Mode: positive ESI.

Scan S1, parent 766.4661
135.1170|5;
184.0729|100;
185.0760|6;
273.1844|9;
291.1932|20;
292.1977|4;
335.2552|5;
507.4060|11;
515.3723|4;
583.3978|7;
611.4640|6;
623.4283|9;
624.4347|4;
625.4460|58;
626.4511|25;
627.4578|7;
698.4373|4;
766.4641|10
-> Tentative composition C41H69NO10P+. Likely class: Glycerophospholipids. (p = 0.81). Eluted at 8.3 min.
Peaks: 766.4641 = C41H69NO10P+ precursor; 698.4373 = C37H65NO9P+ loss of C4H4O; 627.4578 = C39H63O6+; 625.4460 = C39H61O6+; 611.4640 = C39H63O5+; 515.3723 = C32H51O5+; 507.4060 = C34H53NO2+•; 273.1844 = C18H25O2+; 135.1170 = C10H15+

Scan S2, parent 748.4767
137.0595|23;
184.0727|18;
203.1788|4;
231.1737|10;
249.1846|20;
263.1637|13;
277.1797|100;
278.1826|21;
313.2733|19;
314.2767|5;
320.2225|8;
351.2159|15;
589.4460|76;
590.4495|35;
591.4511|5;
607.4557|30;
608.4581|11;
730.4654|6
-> Tentative composition C38H71NO11P+. (p = 0.59). Eluted at 8.4 min.
Peaks: 730.4654 = C38H69NO10P+ loss of H2O; 607.4557 = C36H63O7+; 589.4460 = C36H61O6+; 351.2159 = C20H31O5+; 320.2225 = C19H30NO3+; 313.2733 = C19H37O3+; 277.1797 = C17H25O3+; 263.1637 = C16H23O3+; 249.1846 = C16H25O2+; 231.1737 = C16H23O+; 203.1788 = C15H23+; 137.0595 = C8H9O2+

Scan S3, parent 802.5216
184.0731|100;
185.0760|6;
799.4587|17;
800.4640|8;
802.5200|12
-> Tentative composition C42H77NO11P+. (p = 0.72). Eluted at 8.5 min.

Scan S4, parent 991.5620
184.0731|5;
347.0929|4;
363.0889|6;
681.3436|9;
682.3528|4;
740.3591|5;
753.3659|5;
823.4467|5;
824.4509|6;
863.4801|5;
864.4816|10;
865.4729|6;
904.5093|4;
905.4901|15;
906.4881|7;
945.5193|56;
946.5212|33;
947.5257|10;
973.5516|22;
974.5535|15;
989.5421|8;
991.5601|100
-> Losses from the precursor: H2O to 973.5516, C2H6O to 945.5193. Formula: undetermined. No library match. Eluted at 8.5 min.

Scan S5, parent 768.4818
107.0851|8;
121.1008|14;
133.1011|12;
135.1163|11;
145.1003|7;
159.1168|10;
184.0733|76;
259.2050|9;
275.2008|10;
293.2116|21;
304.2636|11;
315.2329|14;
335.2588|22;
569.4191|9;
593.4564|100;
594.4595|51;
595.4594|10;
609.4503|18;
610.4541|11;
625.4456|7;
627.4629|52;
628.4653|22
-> Tentative composition C41H71NO10P+. (p = 0.65). Eluted at 8.6 min.
Peaks: 627.4629 = C39H63O6+; 625.4456 = C39H61O6+; 593.4564 = C39H61O4+; 569.4191 = C36H57O5+; 335.2588 = C21H35O3+; 304.2636 = C20H34NO+; 293.2116 = C18H29O3+; 275.2008 = C18H27O2+; 259.2050 = C18H27O+; 159.1168 = C12H15+; 145.1003 = C11H13+; 135.1163 = C10H15+; 133.1011 = C10H13+; 121.1008 = C9H13+; 107.0851 = C8H11+

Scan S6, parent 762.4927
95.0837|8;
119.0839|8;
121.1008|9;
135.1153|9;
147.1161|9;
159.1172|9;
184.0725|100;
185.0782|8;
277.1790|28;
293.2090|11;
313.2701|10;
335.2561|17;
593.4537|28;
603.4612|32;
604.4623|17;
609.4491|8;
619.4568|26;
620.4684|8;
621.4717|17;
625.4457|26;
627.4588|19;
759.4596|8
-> Tentative composition C39H73NO11P+. A better scan would help confirm this. (p = 0.71). Eluted at 8.6 min.
Peaks: 627.4588 = C32H68O9P+; 625.4457 = C35H64NO6P+•; 621.4717 = C37H65O7+; 619.4568 = C37H63O7+; 609.4491 = C32H66O8P+; 604.4623 = C37H65O4P+•; 603.4612 = C37H63O6+; 593.4537 = C32H66O7P+; 335.2561 = C21H35O3+; 293.2090 = C18H29O3+; 277.1790 = C17H25O3+; 159.1172 = C12H15+; 147.1161 = C11H15+; 121.1008 = C9H13+

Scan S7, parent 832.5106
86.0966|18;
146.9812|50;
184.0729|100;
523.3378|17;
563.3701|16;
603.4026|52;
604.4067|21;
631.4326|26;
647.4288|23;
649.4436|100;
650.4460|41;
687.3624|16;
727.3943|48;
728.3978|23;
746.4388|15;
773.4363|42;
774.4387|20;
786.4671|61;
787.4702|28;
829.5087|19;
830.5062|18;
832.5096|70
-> Tentative composition C44H76NNaO10P+. (p = 0.52). Eluted at 8.7 min.
Peaks: 786.4671 = C42H70NNaO9P+ loss of C2H6O; 773.4363 = C41H67NaO10P+ loss of C3H9N; 687.3624 = C36H57NaO9P+; 146.9812 = C2H5NaO4P+; 86.0966 = C5H12N+

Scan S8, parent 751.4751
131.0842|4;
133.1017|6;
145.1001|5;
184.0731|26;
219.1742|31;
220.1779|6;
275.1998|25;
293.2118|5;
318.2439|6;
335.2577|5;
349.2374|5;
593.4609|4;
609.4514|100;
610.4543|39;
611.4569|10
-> Tentative composition C41H69NO9P+. What was isolated is the M+1 isotope of that ion. (p = 0.81). Eluted at 8.7 min.

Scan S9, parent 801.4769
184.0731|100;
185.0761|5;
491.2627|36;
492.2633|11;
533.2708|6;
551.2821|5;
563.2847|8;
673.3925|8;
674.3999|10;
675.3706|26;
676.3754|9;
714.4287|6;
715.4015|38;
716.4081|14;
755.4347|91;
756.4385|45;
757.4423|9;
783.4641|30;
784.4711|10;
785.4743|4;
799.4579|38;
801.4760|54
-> Losses from the precursor: H2O to 783.4641, C2H6O to 755.4347. Formula: undetermined. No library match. Eluted at 8.7 min.

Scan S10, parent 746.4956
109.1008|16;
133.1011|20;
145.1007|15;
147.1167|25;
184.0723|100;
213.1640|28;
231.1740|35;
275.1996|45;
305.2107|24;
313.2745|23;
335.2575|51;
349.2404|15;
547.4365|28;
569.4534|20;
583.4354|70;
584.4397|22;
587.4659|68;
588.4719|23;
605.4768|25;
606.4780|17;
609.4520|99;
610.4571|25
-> Tentative composition C39H73NO10P+. (p = 0.51). Eluted at 8.8 min.
Peaks: 609.4520 = C35H64NO5P+•; 606.4780 = C37H67O4P+•; 605.4768 = C37H65O6+; 587.4659 = C37H63O5+; 583.4354 = C37H59O5+; 349.2404 = C24H31NO+•; 335.2575 = C21H35O3+; 313.2745 = C22H35N+•; 305.2107 = C19H29O3+; 275.1996 = C18H27O2+; 231.1740 = C16H23O+; 213.1640 = C16H21+; 147.1167 = C11H15+; 145.1007 = C11H13+; 133.1011 = C10H13+; 109.1008 = C8H13+

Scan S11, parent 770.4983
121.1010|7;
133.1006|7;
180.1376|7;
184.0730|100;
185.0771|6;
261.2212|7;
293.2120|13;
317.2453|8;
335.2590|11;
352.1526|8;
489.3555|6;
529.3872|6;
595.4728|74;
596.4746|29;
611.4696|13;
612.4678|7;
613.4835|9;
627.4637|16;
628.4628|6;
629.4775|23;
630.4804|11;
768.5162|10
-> Tentative composition C41H73NO10P+. (p = 0.86). Eluted at 8.9 min.
Peaks: 629.4775 = C39H65O6+; 613.4835 = C39H65O5+; 595.4728 = C39H63O4+; 489.3555 = C30H49O5+; 317.2453 = C21H33O2+; 261.2212 = C18H29O+; 180.1376 = C11H18NO+; 133.1006 = C10H13+; 121.1010 = C9H13+

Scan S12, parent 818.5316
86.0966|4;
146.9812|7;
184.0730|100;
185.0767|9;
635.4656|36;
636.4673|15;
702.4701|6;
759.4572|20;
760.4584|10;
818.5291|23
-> Tentative composition C44H78NNaO9P+. (p = 0.83). Eluted at 8.9 min.
Peaks: 818.5291 = C44H78NNaO9P+ precursor; 759.4572 = C41H69NaO9P+ loss of C3H9N; 146.9812 = C2H5NaO4P+; 86.0966 = C5H12N+

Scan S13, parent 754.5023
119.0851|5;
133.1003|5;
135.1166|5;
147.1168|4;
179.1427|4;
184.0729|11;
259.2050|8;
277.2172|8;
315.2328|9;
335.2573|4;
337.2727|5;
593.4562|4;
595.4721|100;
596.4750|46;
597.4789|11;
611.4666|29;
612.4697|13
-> Tentative composition C41H73NO9P+. Likely class: Glycerophospholipids. A better scan would help confirm this. (p = 0.89). Eluted at 8.9 min.
Peaks: 611.4666 = C39H63O5+; 595.4721 = C39H63O4+; 593.4562 = C39H61O4+; 337.2727 = C21H37O3+; 335.2573 = C21H35O3+; 259.2050 = C18H27O+; 179.1427 = C12H19O+; 147.1168 = C11H15+; 135.1166 = C10H15+; 133.1003 = C10H13+; 119.0851 = C9H11+

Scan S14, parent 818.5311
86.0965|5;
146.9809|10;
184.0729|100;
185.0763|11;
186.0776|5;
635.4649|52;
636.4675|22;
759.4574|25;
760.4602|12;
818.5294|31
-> Tentative composition C44H78NNaO9P+. (p = 0.83). Eluted at 8.9 min.
Peaks: 818.5294 = C44H78NNaO9P+ precursor; 759.4574 = C41H69NaO9P+ loss of C3H9N; 146.9809 = C2H5NaO4P+; 86.0965 = C5H12N+

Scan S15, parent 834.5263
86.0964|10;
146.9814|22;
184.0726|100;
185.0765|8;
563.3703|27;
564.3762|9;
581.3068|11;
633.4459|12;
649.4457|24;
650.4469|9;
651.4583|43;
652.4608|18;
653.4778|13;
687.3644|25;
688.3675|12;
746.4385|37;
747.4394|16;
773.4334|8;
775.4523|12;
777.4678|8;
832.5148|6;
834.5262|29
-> Tentatively the lipid PC 38:8;O2 (C46H76NO10P, [M+H]+). A better scan would help confirm this. (p = 0.67). Eluted at 8.9 min.
Peaks: 834.5262 = C46H77NO10P+ precursor; 777.4678 = C43H70O10P+ loss of C3H7N; 775.4523 = C43H68O10P+ loss of C3H9N; 746.4385 = C41H65NO9P+ loss of C5H12O; 653.4778 = C41H65O6+; 649.4457 = C41H61O6+; 633.4459 = C34H66O8P+; 581.3068 = C30H48NO8P+•; 86.0964 = C5H12N+

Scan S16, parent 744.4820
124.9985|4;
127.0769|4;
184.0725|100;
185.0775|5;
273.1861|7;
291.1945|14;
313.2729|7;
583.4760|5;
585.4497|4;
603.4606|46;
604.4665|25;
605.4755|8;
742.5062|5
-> Tentative composition C39H71NO10P+. Likely class: Glycerophospholipids. (p = 0.85). Eluted at 9.0 min.
Peaks: 605.4755 = C37H65O6+; 604.4665 = C33H67NO6P+; 603.4606 = C37H63O6+; 313.2729 = C19H37O3+; 291.1945 = C18H27O3+

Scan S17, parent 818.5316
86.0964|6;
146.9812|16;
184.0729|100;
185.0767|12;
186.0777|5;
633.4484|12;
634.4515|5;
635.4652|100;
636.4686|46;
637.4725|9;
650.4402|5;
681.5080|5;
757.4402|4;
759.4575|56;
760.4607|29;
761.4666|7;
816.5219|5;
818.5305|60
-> Tentative composition C44H78NNaO9P+. (p = 0.83). Eluted at 9.0 min.
Peaks: 818.5305 = C44H78NNaO9P+ precursor; 760.4607 = C41H70NaO9P+•; 759.4575 = C41H69NaO9P+ loss of C3H9N; 146.9812 = C2H5NaO4P+; 86.0964 = C5H12N+

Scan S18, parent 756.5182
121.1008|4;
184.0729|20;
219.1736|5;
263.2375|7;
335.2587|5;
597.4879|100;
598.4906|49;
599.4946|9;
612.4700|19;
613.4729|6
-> Tentative composition C41H75NO9P+. (p = 0.65). Eluted at 9.0 min.
Peaks: 597.4879 = C39H65O4+; 335.2587 = C21H35O3+; 263.2375 = C18H31O+; 219.1736 = C15H23O+; 121.1008 = C9H13+

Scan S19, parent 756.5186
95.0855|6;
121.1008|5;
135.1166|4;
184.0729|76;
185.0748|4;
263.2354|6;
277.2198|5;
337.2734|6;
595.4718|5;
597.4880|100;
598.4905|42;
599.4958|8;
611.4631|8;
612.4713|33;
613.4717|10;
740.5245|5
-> Tentative composition C41H75NO9P+. (p = 0.65). Eluted at 9.1 min.
Peaks: 597.4880 = C39H65O4+; 595.4718 = C39H63O4+; 337.2734 = C21H37O3+; 263.2354 = C18H31O+; 135.1166 = C10H15+; 121.1008 = C9H13+; 95.0855 = C7H11+

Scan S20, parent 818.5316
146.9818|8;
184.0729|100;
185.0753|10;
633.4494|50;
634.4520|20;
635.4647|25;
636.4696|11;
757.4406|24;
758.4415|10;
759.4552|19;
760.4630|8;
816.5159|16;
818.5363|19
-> Tentative composition C44H78NNaO9P+. Likely class: Glycerophospholipids. (p = 0.89). Eluted at 9.1 min.
Peaks: 818.5363 = C44H78NNaO9P+ precursor; 759.4552 = C41H69NaO9P+ loss of C3H9N; 146.9818 = C2H5NaO4P+

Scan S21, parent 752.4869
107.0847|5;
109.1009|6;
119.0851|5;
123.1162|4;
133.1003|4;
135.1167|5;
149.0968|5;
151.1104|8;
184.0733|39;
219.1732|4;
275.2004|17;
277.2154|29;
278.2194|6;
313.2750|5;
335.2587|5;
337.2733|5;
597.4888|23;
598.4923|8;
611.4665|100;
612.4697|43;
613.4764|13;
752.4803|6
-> Tentative composition C41H71NO9P+. Likely class: Glycerophospholipids. (p = 0.89). Eluted at 9.1 min.
Peaks: 752.4803 = C41H71NO9P+ precursor; 611.4665 = C39H63O5+; 597.4888 = C39H65O4+; 337.2733 = C21H37O3+; 335.2587 = C21H35O3+; 277.2154 = C18H29O2+; 275.2004 = C18H27O2+; 219.1732 = C15H23O+; 151.1104 = C10H15O+; 135.1167 = C10H15+; 133.1003 = C10H13+; 123.1162 = C9H15+; 119.0851 = C9H11+; 109.1009 = C8H13+; 107.0847 = C8H11+

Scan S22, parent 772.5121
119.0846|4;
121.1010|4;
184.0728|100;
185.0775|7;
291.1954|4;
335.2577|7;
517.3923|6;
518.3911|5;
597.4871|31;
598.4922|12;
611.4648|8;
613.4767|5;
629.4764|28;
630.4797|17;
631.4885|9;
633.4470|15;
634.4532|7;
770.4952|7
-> Tentative composition C41H75NO10P+. Likely class: Glycerophospholipids. (p = 0.76). Eluted at 9.1 min.
Peaks: 633.4470 = C34H66O8P+; 631.4885 = C39H67O6+; 613.4767 = C32H70O8P+; 597.4871 = C39H65O4+; 335.2577 = C21H35O3+; 291.1954 = C18H27O3+; 121.1010 = C9H13+; 119.0846 = C9H11+

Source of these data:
Source given for the study: food metagenome
Instrument: maXis
Preparation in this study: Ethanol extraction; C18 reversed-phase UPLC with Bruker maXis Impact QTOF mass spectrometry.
Material: food
Extract: ethanol
Method: C18 RP-UPLC, Bruker maXis Impact QTOF
Study: ONR - Human Diet - QTOF
Accession: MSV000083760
